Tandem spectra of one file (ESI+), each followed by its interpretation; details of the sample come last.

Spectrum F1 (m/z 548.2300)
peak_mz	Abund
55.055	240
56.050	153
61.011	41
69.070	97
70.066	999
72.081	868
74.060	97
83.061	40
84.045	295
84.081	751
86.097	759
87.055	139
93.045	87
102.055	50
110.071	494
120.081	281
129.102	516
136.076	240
Small ions: 136.076 C8H10NO+, 129.102 C6H13N2O+, 120.081 C8H10N+, 110.071 C5H8N3+, 102.055 C4H8NO2+, 93.045 C5H5N2+, 87.055 C3H7N2O+, 86.097 C5H12N+, 84.081 C5H10N+, 84.045 C4H6NO+, 74.060 C3H8NO+, 72.081 C4H10N+, 70.066 C4H8N+, 69.070 C5H9+, 56.050 C3H6N+, 55.055 C4H7+. Commonly read as 136.076 (tyrosine immonium), 120.081 (phenylalanine immonium), 110.071 (histidine immonium), though other structures fit. Formula candidates: C19H38N3O15+, score 0.11. Retention time: 3.5 min.

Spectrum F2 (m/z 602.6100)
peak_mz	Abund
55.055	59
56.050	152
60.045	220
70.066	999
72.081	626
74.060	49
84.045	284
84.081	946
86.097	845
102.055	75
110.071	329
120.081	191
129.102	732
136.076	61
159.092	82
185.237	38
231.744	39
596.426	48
Small ions: 159.092 C10H11N2+, 136.076 C8H10NO+, 129.102 C6H13N2O+, 120.081 C8H10N+, 110.071 C5H8N3+, 102.055 C4H8NO2+, 86.097 C5H12N+, 84.081 C5H10N+, 84.045 C4H6NO+, 72.081 C4H10N+, 70.066 C4H8N+, 60.045 C2H6NO+, 56.050 C3H6N+, 55.055 C4H7+. Commonly read as 120.081 (phenylalanine immonium), 110.071 (histidine immonium), 86.097 (leucine or isoleucine immonium), though other structures fit. Retention time: 3.3 min.

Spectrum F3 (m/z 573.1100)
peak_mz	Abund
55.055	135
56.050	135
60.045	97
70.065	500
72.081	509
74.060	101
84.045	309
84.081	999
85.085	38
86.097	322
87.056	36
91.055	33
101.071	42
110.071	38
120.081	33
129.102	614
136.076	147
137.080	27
Small ions: 136.076 C8H10NO+, 129.102 C6H13N2O+, 86.097 C5H12N+, 84.081 C5H10N+, 84.045 C4H6NO+, 74.060 C3H8NO+, 72.081 C4H10N+, 70.065 C4H8N+, 60.045 C2H6NO+, 56.050 C3H6N+, 55.055 C4H7+. Commonly read as 86.097 (leucine or isoleucine immonium), 84.081 (lysine or pipecolate immonium), 84.045 (glutamate or glutamine fragment), though other structures fit. Retention time: 3.2 min.

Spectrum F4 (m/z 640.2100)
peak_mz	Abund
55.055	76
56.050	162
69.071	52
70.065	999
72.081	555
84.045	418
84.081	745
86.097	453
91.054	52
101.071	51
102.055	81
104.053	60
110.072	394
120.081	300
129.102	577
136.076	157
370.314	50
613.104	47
Small ions: 136.076 C8H10NO+, 129.102 C6H13N2O+, 120.081 C8H10N+, 110.072 C5H8N3+, 102.055 C4H8NO2+, 101.071 C4H9N2O+, 91.054 C7H7+, 86.097 C5H12N+, 84.081 C5H10N+, 84.045 C4H6NO+, 72.081 C4H10N+, 70.065 C4H8N+, 69.071 C5H9+, 56.050 C3H6N+, 55.055 C4H7+. Commonly read as 136.076 (tyrosine immonium), 120.081 (phenylalanine immonium), 110.072 (histidine immonium), though other structures fit. Retention time: 3.2 min.

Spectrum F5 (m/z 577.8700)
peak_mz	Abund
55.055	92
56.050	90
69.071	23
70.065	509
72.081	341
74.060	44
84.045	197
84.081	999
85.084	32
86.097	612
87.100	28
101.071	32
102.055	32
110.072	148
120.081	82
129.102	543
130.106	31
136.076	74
Small ions: 136.076 C8H10NO+, 129.102 C6H13N2O+, 120.081 C8H10N+, 110.072 C5H8N3+, 86.097 C5H12N+, 84.081 C5H10N+, 84.045 C4H6NO+, 72.081 C4H10N+, 70.065 C4H8N+, 56.050 C3H6N+, 55.055 C4H7+. Commonly read as 86.097 (leucine or isoleucine immonium), 84.081 (lysine or pipecolate immonium), 84.045 (glutamate or glutamine fragment), though other structures fit. Retention time: 3.5 min.

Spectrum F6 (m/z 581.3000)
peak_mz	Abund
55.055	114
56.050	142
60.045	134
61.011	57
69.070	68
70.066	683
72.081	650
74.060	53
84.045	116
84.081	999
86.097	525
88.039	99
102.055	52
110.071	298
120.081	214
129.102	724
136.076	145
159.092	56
Small ions: 159.092 C10H11N2+, 136.076 C8H10NO+, 129.102 C6H13N2O+, 120.081 C8H10N+, 110.071 C5H8N3+, 102.055 C4H8NO2+, 88.039 C3H6NO2+, 86.097 C5H12N+, 84.081 C5H10N+, 84.045 C4H6NO+, 74.060 C3H8NO+, 72.081 C4H10N+, 70.066 C4H8N+, 69.070 C5H9+, 60.045 C2H6NO+, 56.050 C3H6N+, 55.055 C4H7+. Commonly read as 120.081 (phenylalanine immonium), 110.071 (histidine immonium), 86.097 (leucine or isoleucine immonium), though other structures fit. Formula candidates: C28H45N4O7S+, score 0.12. Retention time: 3.2 min.

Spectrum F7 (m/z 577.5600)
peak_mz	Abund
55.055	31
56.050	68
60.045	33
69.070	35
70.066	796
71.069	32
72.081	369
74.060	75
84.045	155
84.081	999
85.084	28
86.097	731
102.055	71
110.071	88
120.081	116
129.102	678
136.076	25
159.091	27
Small ions: 129.102 C6H13N2O+, 120.081 C8H10N+, 110.071 C5H8N3+, 102.055 C4H8NO2+, 86.097 C5H12N+, 84.081 C5H10N+, 84.045 C4H6NO+, 74.060 C3H8NO+, 72.081 C4H10N+, 70.066 C4H8N+, 56.050 C3H6N+. Commonly read as 86.097 (leucine or isoleucine immonium), 84.081 (lysine or pipecolate immonium), 84.045 (glutamate or glutamine fragment), though other structures fit. Retention time: 3.3 min.

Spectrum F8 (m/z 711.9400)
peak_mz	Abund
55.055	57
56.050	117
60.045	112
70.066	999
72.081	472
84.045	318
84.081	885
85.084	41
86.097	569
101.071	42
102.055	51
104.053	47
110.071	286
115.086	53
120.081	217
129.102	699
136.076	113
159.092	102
Small ions: 159.092 C10H11N2+, 136.076 C8H10NO+, 129.102 C6H13N2O+, 120.081 C8H10N+, 115.086 C5H11N2O+, 110.071 C5H8N3+, 102.055 C4H8NO2+, 86.097 C5H12N+, 84.081 C5H10N+, 84.045 C4H6NO+, 72.081 C4H10N+, 70.066 C4H8N+, 60.045 C2H6NO+, 56.050 C3H6N+, 55.055 C4H7+. Commonly read as 120.081 (phenylalanine immonium), 110.071 (histidine immonium), 86.097 (leucine or isoleucine immonium), though other structures fit. Retention time: 3.2 min.

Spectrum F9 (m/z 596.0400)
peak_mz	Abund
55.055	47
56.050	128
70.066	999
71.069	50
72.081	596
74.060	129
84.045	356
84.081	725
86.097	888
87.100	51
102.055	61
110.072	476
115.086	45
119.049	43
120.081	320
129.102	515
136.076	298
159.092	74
Small ions: 159.092 C10H11N2+, 136.076 C8H10NO+, 129.102 C6H13N2O+, 120.081 C8H10N+, 110.072 C5H8N3+, 102.055 C4H8NO2+, 86.097 C5H12N+, 84.081 C5H10N+, 84.045 C4H6NO+, 74.060 C3H8NO+, 72.081 C4H10N+, 70.066 C4H8N+, 56.050 C3H6N+. Commonly read as 136.076 (tyrosine immonium), 120.081 (phenylalanine immonium), 110.072 (histidine immonium), though other structures fit. Retention time: 3.4 min.

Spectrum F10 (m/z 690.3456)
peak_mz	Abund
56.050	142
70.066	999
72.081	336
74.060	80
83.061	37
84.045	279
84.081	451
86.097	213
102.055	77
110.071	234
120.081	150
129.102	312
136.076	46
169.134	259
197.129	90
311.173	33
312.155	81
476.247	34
C32H48N7O10+; most likely C32H47N7O10 as [M+H]+. No structure assigned. Class: Carboxylic acids and derivatives. A better scan would help confirm this. (p = 0.92). Retention time: 3.0 min.
Annotated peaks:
- m/z 197.129 C10H17N2O2+
- m/z 169.134 C9H17N2O+
- m/z 136.076 C8H10NO+
- m/z 129.102 C6H13N2O+
- m/z 120.081 C8H10N+
- m/z 110.071 C5H8N3+
- m/z 102.055 C4H8NO2+
- m/z 86.097 C5H12N+
- m/z 84.081 C5H10N+
- m/z 84.045 C4H6NO+
- m/z 74.060 C3H8NO+
- m/z 72.081 C4H10N+
- m/z 70.066 C4H8N+
- m/z 56.050 C3H6N+
Structure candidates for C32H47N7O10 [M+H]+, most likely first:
- CC(C)C(N)C(=O)NC(CC(=O)O)C(=O)N1CCCC1C(=O)NC(C(=O)NC(CC(N)=O)C(=O)NC(Cc1ccccc1)C(=O)O)C(C)C (in silico), p=0.14
- not listed, p=0.86

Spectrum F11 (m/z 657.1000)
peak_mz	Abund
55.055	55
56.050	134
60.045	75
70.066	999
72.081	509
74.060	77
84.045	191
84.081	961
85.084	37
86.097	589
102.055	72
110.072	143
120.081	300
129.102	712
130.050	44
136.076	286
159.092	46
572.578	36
Small ions: 136.076 C8H10NO+, 129.102 C6H13N2O+, 120.081 C8H10N+, 110.072 C5H8N3+, 102.055 C4H8NO2+, 86.097 C5H12N+, 84.081 C5H10N+, 84.045 C4H6NO+, 74.060 C3H8NO+, 72.081 C4H10N+, 70.066 C4H8N+, 60.045 C2H6NO+, 56.050 C3H6N+, 55.055 C4H7+. Commonly read as 136.076 (tyrosine immonium), 120.081 (phenylalanine immonium), 86.097 (leucine or isoleucine immonium), though other structures fit. Retention time: 3.4 min.

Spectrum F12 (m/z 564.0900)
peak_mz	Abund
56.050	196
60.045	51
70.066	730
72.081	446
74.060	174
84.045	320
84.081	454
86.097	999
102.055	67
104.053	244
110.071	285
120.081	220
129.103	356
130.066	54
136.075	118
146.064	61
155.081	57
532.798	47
Small ions: 130.066 C9H8N+, 129.103 C6H13N2O+, 120.081 C8H10N+, 110.071 C5H8N3+, 102.055 C4H8NO2+, 86.097 C5H12N+, 84.081 C5H10N+, 84.045 C4H6NO+, 74.060 C3H8NO+, 72.081 C4H10N+, 70.066 C4H8N+, 60.045 C2H6NO+, 56.050 C3H6N+. Commonly read as 120.081 (phenylalanine immonium), 110.071 (histidine immonium), 86.097 (leucine or isoleucine immonium), though other structures fit. Retention time: 3.5 min.

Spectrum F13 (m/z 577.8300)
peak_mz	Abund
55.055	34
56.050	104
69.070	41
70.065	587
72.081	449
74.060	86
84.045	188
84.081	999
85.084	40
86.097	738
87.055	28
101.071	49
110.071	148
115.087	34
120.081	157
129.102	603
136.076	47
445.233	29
Small ions: 129.102 C6H13N2O+, 120.081 C8H10N+, 110.071 C5H8N3+, 86.097 C5H12N+, 84.081 C5H10N+, 84.045 C4H6NO+, 74.060 C3H8NO+, 72.081 C4H10N+, 70.065 C4H8N+, 56.050 C3H6N+. Commonly read as 120.081 (phenylalanine immonium), 86.097 (leucine or isoleucine immonium), 84.081 (lysine or pipecolate immonium), though other structures fit. Retention time: 3.5 min.

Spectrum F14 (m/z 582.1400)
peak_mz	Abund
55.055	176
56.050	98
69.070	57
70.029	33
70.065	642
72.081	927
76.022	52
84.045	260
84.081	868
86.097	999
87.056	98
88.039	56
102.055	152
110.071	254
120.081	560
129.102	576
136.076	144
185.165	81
Small ions: 136.076 C8H10NO+, 129.102 C6H13N2O+, 120.081 C8H10N+, 110.071 C5H8N3+, 102.055 C4H8NO2+, 88.039 C3H6NO2+, 87.056 C3H7N2O+, 86.097 C5H12N+, 84.081 C5H10N+, 84.045 C4H6NO+, 72.081 C4H10N+, 70.065 C4H8N+, 69.070 C5H9+, 56.050 C3H6N+, 55.055 C4H7+. Commonly read as 120.081 (phenylalanine immonium), 110.071 (histidine immonium), 86.097 (leucine or isoleucine immonium), though other structures fit. Retention time: 3.5 min.

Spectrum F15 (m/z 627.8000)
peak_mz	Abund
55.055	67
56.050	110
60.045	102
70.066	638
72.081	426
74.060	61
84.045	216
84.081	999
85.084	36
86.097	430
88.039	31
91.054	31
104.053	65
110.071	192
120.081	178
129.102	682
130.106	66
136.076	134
Small ions: 136.076 C8H10NO+, 129.102 C6H13N2O+, 120.081 C8H10N+, 110.071 C5H8N3+, 86.097 C5H12N+, 84.081 C5H10N+, 84.045 C4H6NO+, 74.060 C3H8NO+, 72.081 C4H10N+, 70.066 C4H8N+, 60.045 C2H6NO+, 56.050 C3H6N+, 55.055 C4H7+. Commonly read as 120.081 (phenylalanine immonium), 110.071 (histidine immonium), 86.097 (leucine or isoleucine immonium), though other structures fit. Retention time: 3.3 min.

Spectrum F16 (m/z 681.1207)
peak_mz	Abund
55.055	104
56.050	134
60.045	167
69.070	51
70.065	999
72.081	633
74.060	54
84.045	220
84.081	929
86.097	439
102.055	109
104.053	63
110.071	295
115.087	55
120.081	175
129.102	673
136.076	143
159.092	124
Small ions: 159.092 C10H11N2+, 136.076 C8H10NO+, 129.102 C6H13N2O+, 120.081 C8H10N+, 115.087 C5H11N2O+, 110.071 C5H8N3+, 102.055 C4H8NO2+, 86.097 C5H12N+, 84.081 C5H10N+, 84.045 C4H6NO+, 74.060 C3H8NO+, 72.081 C4H10N+, 70.065 C4H8N+, 69.070 C5H9+, 60.045 C2H6NO+, 56.050 C3H6N+, 55.055 C4H7+. Commonly read as 120.081 (phenylalanine immonium), 110.071 (histidine immonium), 86.097 (leucine or isoleucine immonium), though other structures fit. Retention time: 3.2 min.

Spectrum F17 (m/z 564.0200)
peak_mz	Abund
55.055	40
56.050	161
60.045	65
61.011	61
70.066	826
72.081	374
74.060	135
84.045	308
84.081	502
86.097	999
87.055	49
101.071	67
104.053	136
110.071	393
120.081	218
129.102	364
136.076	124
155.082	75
Small ions: 155.082 C7H11N2O2+, 136.076 C8H10NO+, 129.102 C6H13N2O+, 120.081 C8H10N+, 110.071 C5H8N3+, 101.071 C4H9N2O+, 86.097 C5H12N+, 84.081 C5H10N+, 84.045 C4H6NO+, 74.060 C3H8NO+, 72.081 C4H10N+, 70.066 C4H8N+, 60.045 C2H6NO+, 56.050 C3H6N+. Commonly read as 120.081 (phenylalanine immonium), 110.071 (histidine immonium), 86.097 (leucine or isoleucine immonium), though other structures fit. Retention time: 3.5 min.

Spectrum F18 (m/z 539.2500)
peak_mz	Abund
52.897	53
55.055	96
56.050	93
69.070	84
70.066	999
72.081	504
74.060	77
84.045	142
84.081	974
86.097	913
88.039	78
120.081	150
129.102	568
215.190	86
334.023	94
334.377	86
Small ions: 129.102 C6H13N2O+, 120.081 C8H10N+, 88.039 C3H6NO2+, 86.097 C5H12N+, 84.081 C5H10N+, 84.045 C4H6NO+, 74.060 C3H8NO+, 72.081 C4H10N+, 70.066 C4H8N+, 69.070 C5H9+, 56.050 C3H6N+, 55.055 C4H7+. Commonly read as 120.081 (phenylalanine immonium), 86.097 (leucine or isoleucine immonium), 84.081 (lysine or pipecolate immonium), though other structures fit. Formula candidates: C28H35N4O7+, score 0.14. Retention time: 3.4 min.

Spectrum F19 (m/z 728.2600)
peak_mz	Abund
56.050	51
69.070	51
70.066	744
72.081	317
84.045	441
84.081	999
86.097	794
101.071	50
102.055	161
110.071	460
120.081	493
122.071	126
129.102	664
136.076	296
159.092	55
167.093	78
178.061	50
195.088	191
Small ions: 167.093 C7H11N4O+, 159.092 C10H11N2+, 136.076 C8H10NO+, 129.102 C6H13N2O+, 122.071 C6H8N3+, 120.081 C8H10N+, 110.071 C5H8N3+, 102.055 C4H8NO2+, 86.097 C5H12N+, 84.081 C5H10N+, 84.045 C4H6NO+, 72.081 C4H10N+, 70.066 C4H8N+, 69.070 C5H9+, 56.050 C3H6N+. Commonly read as 136.076 (tyrosine immonium), 120.081 (phenylalanine immonium), 110.071 (histidine immonium), though other structures fit. Retention time: 3.4 min.

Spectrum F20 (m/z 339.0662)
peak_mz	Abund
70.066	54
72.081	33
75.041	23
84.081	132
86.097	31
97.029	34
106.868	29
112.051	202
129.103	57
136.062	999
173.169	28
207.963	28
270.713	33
Small ions: 136.062 C5H6N5+, 129.103 C6H13N2O+, 112.051 C4H6N3O+, 84.081 C5H10N+, 70.066 C4H8N+. Commonly read as 136.062 (protonated adenine), though other structures fit. Formula candidates: C15H11N6O2S+, score 0.17. Retention time: 0.4 min.

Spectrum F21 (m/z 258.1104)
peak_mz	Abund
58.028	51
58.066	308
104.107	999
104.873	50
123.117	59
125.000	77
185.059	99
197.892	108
Best ion formula, uncertain: C8H21NO6P+. Class: Glycerophospholipids. (p = 0.71). Retention time: 0.8 min.
Annotated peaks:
- m/z 125.000 C2H6O4P+
- m/z 104.107 C5H14NO+
- m/z 58.066 C3H8N+

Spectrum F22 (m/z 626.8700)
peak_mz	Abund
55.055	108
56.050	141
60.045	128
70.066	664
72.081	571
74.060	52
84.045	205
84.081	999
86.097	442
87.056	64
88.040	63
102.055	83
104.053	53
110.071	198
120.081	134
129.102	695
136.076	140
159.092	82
Small ions: 159.092 C10H11N2+, 136.076 C8H10NO+, 129.102 C6H13N2O+, 120.081 C8H10N+, 110.071 C5H8N3+, 102.055 C4H8NO2+, 88.040 C3H6NO2+, 87.056 C3H7N2O+, 86.097 C5H12N+, 84.081 C5H10N+, 84.045 C4H6NO+, 74.060 C3H8NO+, 72.081 C4H10N+, 70.066 C4H8N+, 60.045 C2H6NO+, 56.050 C3H6N+, 55.055 C4H7+. Commonly read as 110.071 (histidine immonium), 86.097 (leucine or isoleucine immonium), 84.081 (lysine or pipecolate immonium), though other structures fit. Retention time: 3.2 min.

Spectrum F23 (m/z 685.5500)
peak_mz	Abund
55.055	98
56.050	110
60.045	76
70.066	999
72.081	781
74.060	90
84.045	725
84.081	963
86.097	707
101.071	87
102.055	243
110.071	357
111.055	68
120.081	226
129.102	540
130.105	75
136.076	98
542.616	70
Small ions: 136.076 C8H10NO+, 129.102 C6H13N2O+, 120.081 C8H10N+, 110.071 C5H8N3+, 102.055 C4H8NO2+, 101.071 C4H9N2O+, 86.097 C5H12N+, 84.081 C5H10N+, 84.045 C4H6NO+, 74.060 C3H8NO+, 72.081 C4H10N+, 70.066 C4H8N+, 60.045 C2H6NO+, 56.050 C3H6N+, 55.055 C4H7+. Commonly read as 120.081 (phenylalanine immonium), 110.071 (histidine immonium), 86.097 (leucine or isoleucine immonium), though other structures fit. Formula candidates: C37H73N4O7+, score 0.13. Retention time: 3.0 min.

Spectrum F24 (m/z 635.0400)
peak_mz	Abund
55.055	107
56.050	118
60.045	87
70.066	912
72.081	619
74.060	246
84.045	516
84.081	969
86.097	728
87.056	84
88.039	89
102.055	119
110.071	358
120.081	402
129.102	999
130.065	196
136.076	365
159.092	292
Small ions: 159.092 C10H11N2+, 136.076 C8H10NO+, 130.065 C9H8N+, 129.102 C6H13N2O+, 120.081 C8H10N+, 110.071 C5H8N3+, 102.055 C4H8NO2+, 88.039 C3H6NO2+, 87.056 C3H7N2O+, 86.097 C5H12N+, 84.081 C5H10N+, 84.045 C4H6NO+, 74.060 C3H8NO+, 72.081 C4H10N+, 70.066 C4H8N+, 60.045 C2H6NO+, 56.050 C3H6N+, 55.055 C4H7+. Commonly read as 159.092 (tryptophan immonium), 136.076 (tyrosine immonium), 130.065 (indole methylene), though other structures fit. Retention time: 3.3 min.

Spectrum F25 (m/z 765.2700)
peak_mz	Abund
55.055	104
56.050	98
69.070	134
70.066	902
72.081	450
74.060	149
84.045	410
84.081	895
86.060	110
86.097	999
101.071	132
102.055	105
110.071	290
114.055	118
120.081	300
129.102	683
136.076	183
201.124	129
Small ions: 136.076 C8H10NO+, 129.102 C6H13N2O+, 120.081 C8H10N+, 114.055 C5H8NO2+, 110.071 C5H8N3+, 102.055 C4H8NO2+, 101.071 C4H9N2O+, 86.097 C5H12N+, 86.060 C4H8NO+, 84.081 C5H10N+, 84.045 C4H6NO+, 74.060 C3H8NO+, 72.081 C4H10N+, 70.066 C4H8N+, 69.070 C5H9+, 56.050 C3H6N+, 55.055 C4H7+. Commonly read as 136.076 (tyrosine immonium), 120.081 (phenylalanine immonium), 110.071 (histidine immonium), though other structures fit. Retention time: 3.4 min.

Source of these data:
Species: Mus musculus
MS platform: Q Exactive
Preparation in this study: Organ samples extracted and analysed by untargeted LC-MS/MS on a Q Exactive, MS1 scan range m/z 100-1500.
Sample metadata: sex: female
Title: ABX 3D Mouse Plates 22-28
Repository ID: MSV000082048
